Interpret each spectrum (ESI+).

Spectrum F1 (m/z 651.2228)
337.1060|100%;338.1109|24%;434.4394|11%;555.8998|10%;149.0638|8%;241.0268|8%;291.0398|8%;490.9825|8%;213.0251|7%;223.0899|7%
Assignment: Best ion formula, uncertain: C36H36NaO10+. This scan alone may not settle the call. Elutes at 1.2 min.
Assigned peaks: 213.0251 C5H9O9+

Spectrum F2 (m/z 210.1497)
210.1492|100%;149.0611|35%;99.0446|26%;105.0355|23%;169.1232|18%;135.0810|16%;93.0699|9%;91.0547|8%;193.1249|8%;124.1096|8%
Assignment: Best ion formula, uncertain: C12H20NO2+. Elutes at 2.8 min.

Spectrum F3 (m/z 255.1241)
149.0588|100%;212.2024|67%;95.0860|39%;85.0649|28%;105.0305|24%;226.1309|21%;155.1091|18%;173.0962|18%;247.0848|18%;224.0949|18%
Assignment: Best ion formula, uncertain: C13H19O5+. This scan alone may not settle the call. Some main peaks are unassigned, so the spectrum may be mixed. Elutes at 3.2 min.

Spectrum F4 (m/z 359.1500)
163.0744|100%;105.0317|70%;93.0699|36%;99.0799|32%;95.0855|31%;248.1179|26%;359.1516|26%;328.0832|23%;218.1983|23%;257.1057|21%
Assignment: C20H23O6+; most likely C20H22O6 as [M+H]+. No structure assigned. Some main peaks are unassigned, so the spectrum may be mixed. Elutes at 4.3 min.

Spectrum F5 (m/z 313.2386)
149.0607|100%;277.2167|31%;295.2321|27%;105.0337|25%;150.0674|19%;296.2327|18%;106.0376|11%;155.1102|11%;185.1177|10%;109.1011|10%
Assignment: Best ion formula, uncertain: C18H33O4+. Elutes at 4.5 min.
Assigned peaks: 105.0337 C7H5O+; 109.1011 C8H13+; 149.0607 C9H9O2+ (loss of C9H24O2); 150.0674 C9H10O2+•; 185.1177 C10H17O3+ (loss of C8H16O); 277.2167 C18H29O2+ (loss of 2 H2O)

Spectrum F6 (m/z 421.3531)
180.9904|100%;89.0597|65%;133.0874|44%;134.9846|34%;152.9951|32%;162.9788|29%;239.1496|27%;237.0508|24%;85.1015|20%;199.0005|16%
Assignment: C23H49O6+; most likely C23H48O6 as [M+H]+. No structure assigned. Some main peaks are unassigned, so the spectrum may be mixed. Elutes at 6.3 min.

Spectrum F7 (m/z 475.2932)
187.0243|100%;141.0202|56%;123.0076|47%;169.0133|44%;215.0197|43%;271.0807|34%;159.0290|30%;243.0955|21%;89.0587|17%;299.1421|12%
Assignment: No confident formula. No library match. Elutes at 6.5 min.

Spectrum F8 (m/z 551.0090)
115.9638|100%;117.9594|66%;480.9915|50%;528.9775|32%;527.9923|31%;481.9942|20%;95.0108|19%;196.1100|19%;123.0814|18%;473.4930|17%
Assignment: By mass alone: 123.0814 C8H11O+. No confident formula. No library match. Elutes at 8.6 min.

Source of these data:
Organism or sample type: Homo sapiens
MS platform: maXis
Clinical group: born by C-section
Extract: 90% EtOH
Treatment: antibiotic use within <1 week
Material: stool
Data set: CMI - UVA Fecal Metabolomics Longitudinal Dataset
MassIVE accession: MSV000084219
